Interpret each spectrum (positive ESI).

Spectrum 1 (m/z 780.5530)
**Mid-size peaks (5-20%)** 576.5081 599.4951
**Big peaks (20-100%)** 146.9819 [C2H5NaO4P+] 184.0739 575.5056 [C37H67O4+] 597.4869 598.4898 721.4789 [C39H71NaO8P+ (loss of C3H9N)] 722.4832 780.5521 [precursor]
-> Best ion formula, uncertain: C42H80NNaO8P+. Confidence 0.62. Eluted at 8.5 min.

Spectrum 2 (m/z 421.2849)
**Small peaks (0-5%)** 239.0786 308.1503
**Mid-size peaks (5-20%)** 134.9791 238.0756 251.0505 252.0881 309.1624 421.2820 [precursor]
**Big peaks (20-100%)** 251.0828 [C15H11N2O2+ (loss of C12H26)] 350.1998 [C22H26N2O2+•]
-> Likely formula C27H36N2O2 ([M+H]+, ion C27H37N2O2+). A better scan would help confirm this. Confidence 0.77. Eluted at 9.7 min.
Chance of each structure for C27H36N2O2 [M+H]+: 1-(2-ethylhexylamino)-4-(pentylamino)anthracene-9,10-dione, CCCCCNc1ccc(NCC(CC)CCCC)c2c1C(=O)c1ccccc1C2=O 29%; CCCCC(CC)CNc1ccc(NCCC(C)C)c2c1C(=O)c1ccccc1C2=O 15%; not listed 56%

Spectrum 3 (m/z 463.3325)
**Mid-size peaks (5-20%)** 225.0397 299.0646 363.2055 [C23H27N2O2+ (loss of C7H16)] 364.2065 463.3344 [precursor]
**Big peaks (20-100%)** 239.0813 [C14H11N2O2+] 251.0819 [C15H11N2O2+] 252.0859 350.1989 [C22H26N2O2+•] 351.2075 [C22H27N2O2+ (loss of C8H16)]
-> [M+H]+ of C30H42N2O2; a weak lead is 1,4-bis(octylamino)anthracene-9,10-dione, CCCCCCCCNc1ccc(NCCCCCCCC)c2c1C(=O)c1ccccc1C2=O or something close to it. Confidence 0.52. Eluted at 10.3 min.
Chance of each structure for C30H42N2O2 [M+H]+: 1,4-bis(octylamino)anthracene-9,10-dione, CCCCCCCCNc1ccc(NCCCCCCCC)c2c1C(=O)c1ccccc1C2=O 26%; 1,4-bis(2-ethylhexylamino)anthracene-9,10-dione, CCCCC(CC)CNc1ccc(NCC(CC)CCCC)c2c1C(=O)c1ccccc1C2=O 26%; not listed 48%

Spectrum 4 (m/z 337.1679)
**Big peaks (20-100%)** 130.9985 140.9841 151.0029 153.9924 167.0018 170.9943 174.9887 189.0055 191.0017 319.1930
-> Likely metal adduct ion. Confidence 0.71. Eluted at 8.1 min.

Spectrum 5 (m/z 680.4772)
**Mid-size peaks (5-20%)** 553.3339 664.4579
**Big peaks (20-100%)** 439.2077 495.2666 [C30H40O4P+ (loss of C12H27N)] 496.2723 551.3338 552.3312 607.3900 [C38H56O4P+ (loss of C4H11N)] 608.3967 [C38H57O4P+•] 663.4566 [C42H64O4P+ (loss of NH3)]
-> Likely Tris(2,4-di-tert-butylphenyl)phosphate, CC(C)(C)c1ccc(OP(=O)(Oc2ccc(C(C)(C)C)cc2C(C)(C)C)Oc2ccc(C(C)(C)C)cc2C(C)(C)C)c(C(C)(C)C)c1 (C42H63O4P, [M+NH4]+). Class: Organic phosphoric acids and derivatives. Confidence 0.80. Eluted at 11.2 min.
Chance of each structure for C42H63O4P [M+NH4]+: Tris(2,4-di-tert-butylphenyl)phosphate, CC(C)(C)c1ccc(OP(=O)(Oc2ccc(C(C)(C)C)cc2C(C)(C)C)Oc2ccc(C(C)(C)C)cc2C(C)(C)C)c(C(C)(C)C)c1 80%; not listed 20%

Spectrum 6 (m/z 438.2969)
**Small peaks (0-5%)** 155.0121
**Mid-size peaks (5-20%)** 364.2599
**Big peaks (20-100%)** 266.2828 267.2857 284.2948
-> The ion is C21H45NO6P+. A better scan would help confirm this. Eluted at 6.7 min.

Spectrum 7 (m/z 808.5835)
**Mid-size peaks (5-20%)** 623.5044
**Big peaks (20-100%)** 146.9816 [C2H5NaO4P+] 184.0755 [C12H10NO+] 603.5387 625.5170 626.5212 749.5121 [C41H75NaO8P+ (loss of C3H9N)] 750.5108 806.5692 808.5819 [precursor]
-> The ion is C44H84NNaO8P+. Confidence 0.95. Eluted at 8.2 min.

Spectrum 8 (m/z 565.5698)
**Small peaks (0-5%)** 284.2916
**Mid-size peaks (5-20%)** 281.2970 309.3262 [C20H41N2+] 327.3416 565.5663 [precursor]
**Big peaks (20-100%)** 282.2809 [C18H36NO+] 283.2813 299.3035 310.3120 [C20H40NO+] 311.3148
-> [M+H]+ of C36H72N2O2; a weak lead is N-[2-(hexadecanoylamino)ethyl]octadecanamide, CCCCCCCCCCCCCCCCCC(=O)NCCNC(=O)CCCCCCCCCCCCCCC or something close to it. A better scan would help confirm this. Confidence 0.70. Eluted at 9.4 min.
Chance of each structure for C36H72N2O2 [M+H]+: N-[2-(hexadecanoylamino)ethyl]octadecanamide, CCCCCCCCCCCCCCCCCC(=O)NCCNC(=O)CCCCCCCCCCCCCCC 70%; not listed 30%

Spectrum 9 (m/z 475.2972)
**Mid-size peaks (5-20%)** 147.1187 149.0159 171.0416 189.0387 252.0463 286.0268 364.1739
**Big peaks (20-100%)** 251.0466 [C12H12O4P+] 307.1087 [C16H20O4P+ (loss of C12H24)] 363.1706 [C20H28O4P+ (loss of C8H16)]
-> Likely formula C28H43O4P ([M+H]+, ion C28H44O4P+). Confidence 0.88. Eluted at 9.9 min.
Chance of each structure for C28H43O4P [M+H]+: bis(2,4-ditert-butylphenyl) hydrogen phosphate, CC(C)(C)c1ccc(OP(=O)(O)Oc2ccc(C(C)(C)C)cc2C(C)(C)C)c(C(C)(C)C)c1 30%; bis(2,6-ditert-butylphenyl) hydrogen phosphate, CC(C)(C)c1cccc(C(C)(C)C)c1OP(=O)(O)Oc1c(C(C)(C)C)cccc1C(C)(C)C 7%; CC(C)(C)CC(C)(C)c1ccc(OP(=O)(O)Oc2ccc(C(C)(C)CC(C)(C)C)cc2)cc1 4%; bis(3,5-ditert-butylphenyl) hydrogen phosphate, CC(C)(C)c1cc(OP(=O)(O)Oc2cc(C(C)(C)C)cc(C(C)(C)C)c2)cc(C(C)(C)C)c1 3%; not listed 56%

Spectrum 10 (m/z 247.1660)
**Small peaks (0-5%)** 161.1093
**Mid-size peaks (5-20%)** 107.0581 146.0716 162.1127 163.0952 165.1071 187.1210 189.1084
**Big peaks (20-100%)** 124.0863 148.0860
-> Best ion formula, uncertain: C11H23N2O4+. Some main peaks are unassigned, so the spectrum may be mixed. Eluted at 12.2 min.

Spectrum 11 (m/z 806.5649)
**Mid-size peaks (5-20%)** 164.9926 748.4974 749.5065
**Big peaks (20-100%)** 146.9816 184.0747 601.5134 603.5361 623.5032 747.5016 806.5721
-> Best ion formula, uncertain: C44H82NNaO8P+. Eluted at 8.9 min.

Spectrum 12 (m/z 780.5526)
**Mid-size peaks (5-20%)** 576.5084 599.4962
**Big peaks (20-100%)** 146.9821 [C2H5NaO4P+] 184.0755 [C12H10NO+] 575.5051 [C37H67O4+] 597.4868 598.4892 721.4789 [C39H71NaO8P+ (loss of C3H9N)] 722.4792 780.5503 [precursor]
-> A weak lead: PC 34:2, C42H80NO8P, [M+Na]+. Confidence 0.60. Eluted at 8.1 min.

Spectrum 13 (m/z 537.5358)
**Mid-size peaks (5-20%)** 281.2956 [C18H37N2+] 283.2826
**Big peaks (20-100%)** 282.2805 [C18H36NO+] 299.3044
-> [M+H]+ of C34H68N2O2; a weak lead is N-[2-(hexadecanoylamino)ethyl]hexadecanamide, CCCCCCCCCCCCCCCC(=O)NCCNC(=O)CCCCCCCCCCCCCCC or something close to it. Class: Fatty Acyls. Confidence 0.68. Eluted at 11.3 min.
Chance of each structure for C34H68N2O2 [M+H]+: N-[2-(hexadecanoylamino)ethyl]hexadecanamide, CCCCCCCCCCCCCCCC(=O)NCCNC(=O)CCCCCCCCCCCCCCC 68%; not listed 32%

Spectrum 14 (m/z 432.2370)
**Mid-size peaks (5-20%)** 111.0384 116.9640 124.0508 130.9991 136.9206 167.0254 250.9432 298.9725
**Big peaks (20-100%)** 119.0849 [C9H11+] 135.0806 [C9H11O+]
-> The ion is C24H34NO6+. A better scan would help confirm this. Confidence 0.96. Eluted at 5.8 min.

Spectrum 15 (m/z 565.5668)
**Mid-size peaks (5-20%)** 125.0983 299.3041 309.3232 311.3175 327.3390 [C20H43N2O+] 565.5642 [precursor]
**Big peaks (20-100%)** 281.2959 [C18H37N2+] 282.2794 [C18H36NO+] 283.2807 310.3097 [C20H40NO+]
-> [M+H]+ of C36H72N2O2; probably N-[2-(hexadecanoylamino)ethyl]octadecanamide, CCCCCCCCCCCCCCCCCC(=O)NCCNC(=O)CCCCCCCCCCCCCCC or a near isomer. Confidence 0.73. Eluted at 9.9 min.
Chance of each structure for C36H72N2O2 [M+H]+: N-[2-(hexadecanoylamino)ethyl]octadecanamide, CCCCCCCCCCCCCCCCCC(=O)NCCNC(=O)CCCCCCCCCCCCCCC 73%; not listed 27%

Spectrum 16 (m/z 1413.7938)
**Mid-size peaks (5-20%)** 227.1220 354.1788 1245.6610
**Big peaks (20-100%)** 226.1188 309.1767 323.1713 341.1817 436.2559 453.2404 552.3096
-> Unknown. Eluted at 5.1 min.

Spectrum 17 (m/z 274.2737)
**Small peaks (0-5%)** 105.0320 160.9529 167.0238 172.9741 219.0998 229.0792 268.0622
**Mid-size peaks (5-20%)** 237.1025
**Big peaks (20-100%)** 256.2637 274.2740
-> Best ion formula, uncertain: C16H36NO2+. Eluted at 5.3 min.

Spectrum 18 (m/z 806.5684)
**Big peaks (20-100%)** 146.9821 [C2H5NaO4P+] 601.5185 603.5357 623.5019 624.5058 625.5162 747.4960 [C41H73NaO8P+ (loss of C3H9N)] 748.4990 [C41H74NaO8P+•] 749.5117 [C41H75NaO8P+ (loss of C3H7N)] 806.5677 [precursor]
-> Best ion formula, uncertain: C44H82NNaO8P+. Class: Glycerophospholipids. Confidence 0.74. Eluted at 8.6 min.

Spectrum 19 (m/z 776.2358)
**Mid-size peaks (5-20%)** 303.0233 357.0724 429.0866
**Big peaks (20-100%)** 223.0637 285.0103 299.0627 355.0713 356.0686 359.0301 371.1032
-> Likely siloxane background ion. Confidence 0.95. Eluted at 10.0 min.

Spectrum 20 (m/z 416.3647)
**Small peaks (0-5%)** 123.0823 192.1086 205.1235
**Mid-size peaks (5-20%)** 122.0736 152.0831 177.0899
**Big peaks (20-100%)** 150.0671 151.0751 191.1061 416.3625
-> Candidate ion formulas, none certain: C24H51NO2P+, score 0.12. Eluted at 10.3 min.

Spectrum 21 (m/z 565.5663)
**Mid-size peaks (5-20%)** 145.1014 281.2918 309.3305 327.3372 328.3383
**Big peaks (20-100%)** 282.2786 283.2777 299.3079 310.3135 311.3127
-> The ion is C36H73N2O2+. A better scan would help confirm this. Eluted at 9.2 min.

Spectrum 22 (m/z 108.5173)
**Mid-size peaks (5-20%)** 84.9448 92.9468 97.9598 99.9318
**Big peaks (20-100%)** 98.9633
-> Likely inorganic or metal-containing ion. Confidence 0.80. Eluted at 12.2 min.

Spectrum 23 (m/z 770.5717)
**Mid-size peaks (5-20%)** 110.0746 117.0904 [C6H13O2+] 120.9660 267.2654 332.2919 627.5169
**Big peaks (20-100%)** 184.0735 [C5H15NO4P+] 629.5502 [C41H73O4+ (loss of C2H8NO4P)] 630.5571 [C37H77NO4P+ (loss of C6H4O4)] 631.5596
-> Best ion formula, uncertain: C43H81NO8P+. Confidence 0.89. Eluted at 9.7 min.

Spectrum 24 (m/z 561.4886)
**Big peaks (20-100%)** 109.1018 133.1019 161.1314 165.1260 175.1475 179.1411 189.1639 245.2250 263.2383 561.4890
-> The ion is C36H65O4+. Eluted at 8.1 min.

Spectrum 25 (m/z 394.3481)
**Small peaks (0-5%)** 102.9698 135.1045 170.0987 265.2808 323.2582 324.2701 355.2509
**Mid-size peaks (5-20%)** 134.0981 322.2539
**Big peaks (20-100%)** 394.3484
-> Best ion formula, uncertain: C28H44N+. A better scan would help confirm this. Eluted at 9.9 min.

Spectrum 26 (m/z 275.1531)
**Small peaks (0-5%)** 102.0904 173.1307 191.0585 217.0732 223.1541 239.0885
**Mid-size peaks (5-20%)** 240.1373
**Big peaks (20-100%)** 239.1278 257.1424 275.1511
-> Precursor loses H2O to 257.1424. Eluted at 7.0 min.

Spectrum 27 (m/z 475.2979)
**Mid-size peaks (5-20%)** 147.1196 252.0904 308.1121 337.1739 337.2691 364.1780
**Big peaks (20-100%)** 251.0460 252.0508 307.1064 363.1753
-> The ion is C28H44O4P+. A better scan would help confirm this. Eluted at 12.1 min.

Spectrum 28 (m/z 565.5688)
**Mid-size peaks (5-20%)** 299.3080 300.3074 309.3286 565.5654 [precursor]
**Big peaks (20-100%)** 281.2975 282.2797 [C18H36NO+] 283.2840 310.3105 [C20H40NO+] 311.3149 327.3381 [C20H43N2O+]
-> [M+H]+ of C36H72N2O2; a weak lead is N-[2-(hexadecanoylamino)ethyl]octadecanamide, CCCCCCCCCCCCCCCCCC(=O)NCCNC(=O)CCCCCCCCCCCCCCC or something close to it. A better scan would help confirm this. Confidence 0.69. Eluted at 9.3 min.
Chance of each structure for C36H72N2O2 [M+H]+: N-[2-(hexadecanoylamino)ethyl]octadecanamide, CCCCCCCCCCCCCCCCCC(=O)NCCNC(=O)CCCCCCCCCCCCCCC 69%; not listed 31%

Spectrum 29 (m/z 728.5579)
**Mid-size peaks (5-20%)** 306.2902 338.2702 [C20H36NO3+] 341.1959 365.3123 390.2802 [C27H36NO+] 392.2946
**Big peaks (20-100%)** 184.0746 337.2731 [C21H37O3+] 339.2905 [C21H39O3+] 340.2914
-> The ion is C41H79NO7P+. A better scan would help confirm this. Confidence 0.97. Eluted at 9.8 min.

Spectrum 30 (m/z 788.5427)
**Mid-size peaks (5-20%)** 124.9966 136.9222 574.9709 594.8341 604.5354 605.5496 [C39H73O4+ (loss of C3H6NO6P)] 631.3871 721.9404
**Big peaks (20-100%)** 184.0740 [C5H15NO4P+] 603.5299
-> Likely formula C42H78NO10P ([M+H]+, ion C42H79NO10P+). Confidence 0.93. Eluted at 6.1 min.

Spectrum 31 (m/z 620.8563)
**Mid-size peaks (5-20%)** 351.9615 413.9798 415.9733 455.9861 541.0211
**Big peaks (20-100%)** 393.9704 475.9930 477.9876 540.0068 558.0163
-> Likely inorganic or metal-containing ion. Confidence 0.80. Eluted at 4.2 min.

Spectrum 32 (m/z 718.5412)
**Small peaks (0-5%)** 171.0348 239.2341 247.2448 502.3357
**Mid-size peaks (5-20%)** 121.1020 [C9H13+] 265.2591 579.5232
**Big peaks (20-100%)** 184.0748 577.5220 [C37H69O4+ (loss of C2H8NO4P)] 578.5253
-> The ion is C39H77NO8P+. A better scan would help confirm this. Confidence 0.96. Eluted at 8.8 min.

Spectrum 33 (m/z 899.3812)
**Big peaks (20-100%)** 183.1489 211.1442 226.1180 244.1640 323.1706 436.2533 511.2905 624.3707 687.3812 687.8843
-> Unassigned. Eluted at 5.0 min.

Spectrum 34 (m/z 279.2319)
**Mid-size peaks (5-20%)** 107.0870 123.1175 [C9H15+ (loss of C9H16O2)] 149.0305
**Big peaks (20-100%)** 81.0706 [C6H9+ (loss of C12H22O2)] 91.0550 [C7H7+ (loss of C11H24O2)] 93.0693 [C7H9+ (loss of C11H22O2)] 95.0857 [C7H11+ (loss of C11H20O2)] 109.1040 133.1007 [C10H13+ (loss of C8H18O2)] 135.1186
-> The ion is C18H31O2+. A better scan would help confirm this. Confidence 0.98. Eluted at 7.7 min.

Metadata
Sample origin: Homo sapiens
MS platform: maXis
Method: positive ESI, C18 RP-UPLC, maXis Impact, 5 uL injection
Clinical group: healthy
Extract: methanol-water (4:1)
Material: breast milk
